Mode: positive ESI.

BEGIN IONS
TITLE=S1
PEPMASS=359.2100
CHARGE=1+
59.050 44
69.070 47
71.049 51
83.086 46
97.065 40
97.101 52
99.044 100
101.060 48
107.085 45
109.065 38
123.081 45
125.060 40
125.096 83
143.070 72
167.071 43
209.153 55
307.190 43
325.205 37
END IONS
By mass alone: 107.085 C8H11+, 97.101 C7H13+, 83.086 C6H11+, 69.070 C5H9+, 59.050 C3H7O+. Retention time: 3.3 min.

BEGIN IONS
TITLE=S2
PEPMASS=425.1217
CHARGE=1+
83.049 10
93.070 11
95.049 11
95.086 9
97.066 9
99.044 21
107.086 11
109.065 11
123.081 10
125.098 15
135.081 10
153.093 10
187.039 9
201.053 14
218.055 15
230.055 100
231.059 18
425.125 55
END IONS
By mass alone: 107.086 C8H11+, 97.066 C6H9O+, 95.086 C7H11+, 93.070 C7H9+. Retention time: 3.3 min.

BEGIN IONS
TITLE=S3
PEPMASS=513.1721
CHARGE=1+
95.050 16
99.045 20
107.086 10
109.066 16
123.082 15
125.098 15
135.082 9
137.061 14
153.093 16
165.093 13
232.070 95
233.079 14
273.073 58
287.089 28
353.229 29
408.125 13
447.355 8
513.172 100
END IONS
Likely metal adduct ion. Retention time: 3.3 min.

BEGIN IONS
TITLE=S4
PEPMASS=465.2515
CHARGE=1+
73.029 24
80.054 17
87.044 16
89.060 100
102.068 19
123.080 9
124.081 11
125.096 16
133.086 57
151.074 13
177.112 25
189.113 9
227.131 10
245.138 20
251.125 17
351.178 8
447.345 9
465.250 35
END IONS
By mass alone: 89.060 C4H9O2+, 87.044 C4H7O2+, 73.029 C3H5O2+. Commonly read as 89.060 (polyethylene glycol unit), though other structures fit. Retention time: 3.3 min.

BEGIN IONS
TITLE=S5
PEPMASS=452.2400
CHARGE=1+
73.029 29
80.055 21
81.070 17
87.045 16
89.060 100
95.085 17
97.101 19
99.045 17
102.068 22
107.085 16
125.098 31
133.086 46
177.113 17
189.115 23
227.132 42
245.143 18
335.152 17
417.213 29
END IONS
By mass alone: 107.085 C8H11+, 99.045 C5H7O2+, 97.101 C7H13+, 95.085 C7H11+, 89.060 C4H9O2+, 87.045 C4H7O2+, 81.070 C6H9+, 73.029 C3H5O2+. Commonly read as 89.060 (polyethylene glycol unit), though other structures fit. Retention time: 3.3 min.

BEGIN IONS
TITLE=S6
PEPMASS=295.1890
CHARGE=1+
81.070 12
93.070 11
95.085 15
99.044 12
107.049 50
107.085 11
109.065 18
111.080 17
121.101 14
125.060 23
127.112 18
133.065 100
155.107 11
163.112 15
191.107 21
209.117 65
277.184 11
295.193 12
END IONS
C17H27O4+; most likely C17H26O4 as [M+H]+. No structure assigned. Retention time: 3.3 min.
Annotated peaks: m/z 81.070 C6H9+ | m/z 93.070 C7H9+ | m/z 95.085 C7H11+ | m/z 99.044 C5H7O2+ | m/z 107.049 C7H7O+ | m/z 107.085 C8H11+ | m/z 109.065 C7H9O+ | m/z 111.080 C7H11O+ | m/z 121.101 C9H13+ | m/z 125.060 C7H9O2+ | m/z 127.112 C8H15O+ | m/z 133.065 C9H9O+ | m/z 155.107 C9H15O2+ | m/z 163.112 C11H15O+ | m/z 191.107 C12H15O2+ | m/z 209.117 C12H17O3+ | m/z 295.193 C17H27O4+ precursor

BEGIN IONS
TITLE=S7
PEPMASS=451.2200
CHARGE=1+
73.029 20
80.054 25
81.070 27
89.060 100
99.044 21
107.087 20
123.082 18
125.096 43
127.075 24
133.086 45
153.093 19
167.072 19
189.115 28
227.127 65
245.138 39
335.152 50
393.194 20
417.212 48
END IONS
By mass alone: 107.087 C8H11+, 89.060 C4H9O2+, 81.070 C6H9+, 73.029 C3H5O2+. Commonly read as 89.060 (polyethylene glycol unit), though other structures fit. Retention time: 3.3 min.

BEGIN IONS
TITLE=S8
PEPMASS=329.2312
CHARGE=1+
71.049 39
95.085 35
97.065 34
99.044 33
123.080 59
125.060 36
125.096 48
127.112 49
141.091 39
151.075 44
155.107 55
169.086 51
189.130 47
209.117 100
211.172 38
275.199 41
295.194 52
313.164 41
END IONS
C18H33O5+; most likely C18H32O5 as [M+H]+. No structure assigned. Retention time: 3.3 min.
Annotated peaks: m/z 71.049 C4H7O+ | m/z 95.085 C7H11+ | m/z 97.065 C6H9O+ | m/z 99.044 C5H7O2+ | m/z 125.060 C7H9O2+ | m/z 127.112 C8H15O+ | m/z 141.091 C8H13O2+ | m/z 151.075 C9H11O2+ | m/z 155.107 C9H15O2+ | m/z 169.086 C9H13O3+ | m/z 275.199 C18H27O2+

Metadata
Organism: Homo sapiens
MS platform: Q Exactive
Preparation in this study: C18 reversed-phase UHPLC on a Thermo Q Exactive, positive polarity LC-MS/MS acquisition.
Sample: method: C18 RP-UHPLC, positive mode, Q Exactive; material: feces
Dataset: ONR HumanStudy
Repository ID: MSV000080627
